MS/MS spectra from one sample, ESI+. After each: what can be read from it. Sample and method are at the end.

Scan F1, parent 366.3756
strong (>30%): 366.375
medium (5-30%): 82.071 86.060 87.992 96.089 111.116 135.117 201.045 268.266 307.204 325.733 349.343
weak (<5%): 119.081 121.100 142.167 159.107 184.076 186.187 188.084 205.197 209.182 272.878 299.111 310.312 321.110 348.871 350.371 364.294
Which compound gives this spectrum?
Tentative composition C24H48NO+. This scan alone may not settle the call. Retention time: 744 s.

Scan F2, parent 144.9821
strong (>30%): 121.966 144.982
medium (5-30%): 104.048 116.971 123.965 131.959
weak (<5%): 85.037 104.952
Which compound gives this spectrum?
Likely inorganic or metal-containing ion. Confidence 0.80. Retention time: 745 s.

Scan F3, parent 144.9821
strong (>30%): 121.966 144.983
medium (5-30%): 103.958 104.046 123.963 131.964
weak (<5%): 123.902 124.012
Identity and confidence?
Likely inorganic or metal-containing ion. This scan alone may not settle the call. Confidence 0.77. Retention time: 746 s.

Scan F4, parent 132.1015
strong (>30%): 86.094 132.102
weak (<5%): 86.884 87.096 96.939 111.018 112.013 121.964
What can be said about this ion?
Tentative composition C6H14NO2+. This scan alone may not settle the call. Retention time: 749 s.

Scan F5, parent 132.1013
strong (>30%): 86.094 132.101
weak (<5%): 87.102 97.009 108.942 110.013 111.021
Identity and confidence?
Tentative composition C6H14NO2+. This scan alone may not settle the call. Retention time: 750 s.

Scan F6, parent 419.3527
strong (>30%): 153.055 [C8H9O3+] 419.353 [C27H47O3+ (precursor)]
medium (5-30%): 82.943 125.062 132.988 141.053 154.058 398.266
weak (<5%): 80.946 126.068 153.002 180.873 181.084 205.101 289.147 337.817 339.217 363.135 365.160 374.903 378.155 382.773 397.983 415.285 417.235
Identity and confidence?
Tentative composition C27H47O3+. This scan alone may not settle the call. Confidence 0.79. Retention time: 750 s.

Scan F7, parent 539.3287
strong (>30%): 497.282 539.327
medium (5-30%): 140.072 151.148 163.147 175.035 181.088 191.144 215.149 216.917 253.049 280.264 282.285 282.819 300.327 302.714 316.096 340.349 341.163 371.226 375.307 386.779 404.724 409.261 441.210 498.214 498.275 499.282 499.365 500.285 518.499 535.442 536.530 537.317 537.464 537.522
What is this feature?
Losses from the precursor: C3H6 to 497.282. Fragments with one fitting formula: 151.148 C11H19+. Retention time: 750 s.

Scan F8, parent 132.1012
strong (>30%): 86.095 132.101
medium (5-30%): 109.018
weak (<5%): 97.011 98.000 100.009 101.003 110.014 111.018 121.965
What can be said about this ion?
Tentative composition C6H14NO2+. This scan alone may not settle the call. Retention time: 752 s.

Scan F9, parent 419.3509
strong (>30%): 153.055 [C8H9O3+] 419.355 [C27H47O3+ (precursor)]
medium (5-30%): 125.059 [C7H9O2+] 146.973 155.065 184.078 223.079 322.181 352.678 387.758
weak (<5%): 165.055 [C9H9O3+] 199.081 202.990 223.027 256.015 285.814 303.822 341.056 349.130 352.805 357.197 367.170 367.927 376.832 395.844 416.396 417.239 417.374
What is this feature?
Likely formula C27H46O3 ([M+H]+, ion C27H47O3+). This scan alone may not settle the call. Confidence 0.81. Retention time: 753 s.
Structure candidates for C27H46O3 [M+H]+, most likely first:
- CCCCCCCCCCCCCCCCCCCCC1=CC(=O)C=C(OC)C1=O (in silico) 7%
- COc1c(O)cc(O)cc1CCC(C)CCCC(C)CCCC(C)CCC=C(C)C 3%
- not listed 90%

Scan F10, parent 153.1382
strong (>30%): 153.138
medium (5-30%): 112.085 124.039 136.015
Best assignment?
Tentative composition C9H17N2+. This scan alone may not settle the call. Retention time: 755 s.

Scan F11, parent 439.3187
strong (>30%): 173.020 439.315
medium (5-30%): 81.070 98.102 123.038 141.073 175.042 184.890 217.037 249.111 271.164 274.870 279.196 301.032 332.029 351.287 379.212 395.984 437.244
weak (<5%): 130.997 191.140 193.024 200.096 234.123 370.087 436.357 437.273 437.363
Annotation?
Tentative composition C27H44NaO3+. Retention time: 757 s.

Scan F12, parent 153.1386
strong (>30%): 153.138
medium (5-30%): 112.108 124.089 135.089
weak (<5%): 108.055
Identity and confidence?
Tentative composition C9H17N2+. Retention time: 758 s.

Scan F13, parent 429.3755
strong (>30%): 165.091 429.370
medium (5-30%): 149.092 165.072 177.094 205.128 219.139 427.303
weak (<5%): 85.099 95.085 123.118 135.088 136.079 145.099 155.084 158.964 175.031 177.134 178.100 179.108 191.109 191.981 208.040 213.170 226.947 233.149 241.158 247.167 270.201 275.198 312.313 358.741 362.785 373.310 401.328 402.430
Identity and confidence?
Tentative composition C29H49O2+. Retention time: 765 s.

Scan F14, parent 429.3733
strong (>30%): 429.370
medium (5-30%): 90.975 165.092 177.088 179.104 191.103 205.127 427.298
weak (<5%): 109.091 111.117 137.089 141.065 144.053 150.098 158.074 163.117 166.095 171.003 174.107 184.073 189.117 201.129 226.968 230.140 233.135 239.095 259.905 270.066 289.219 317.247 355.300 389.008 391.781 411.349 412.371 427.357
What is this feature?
Composition C29H49O2+; not identified further. Retention time: 766 s.

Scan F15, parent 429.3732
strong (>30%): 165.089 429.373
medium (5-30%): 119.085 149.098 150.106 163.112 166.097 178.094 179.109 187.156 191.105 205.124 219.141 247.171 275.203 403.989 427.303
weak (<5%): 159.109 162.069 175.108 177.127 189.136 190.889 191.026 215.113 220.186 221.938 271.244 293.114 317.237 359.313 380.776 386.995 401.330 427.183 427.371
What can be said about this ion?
Composition C29H49O2+; not identified further. Retention time: 768 s.

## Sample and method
Organism or sample type: Mus musculus
Instrument: maXis
Preparation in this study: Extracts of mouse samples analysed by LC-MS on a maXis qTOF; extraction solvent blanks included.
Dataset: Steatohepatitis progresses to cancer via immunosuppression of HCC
Keywords: HCC, NAFLD, NASH
MassIVE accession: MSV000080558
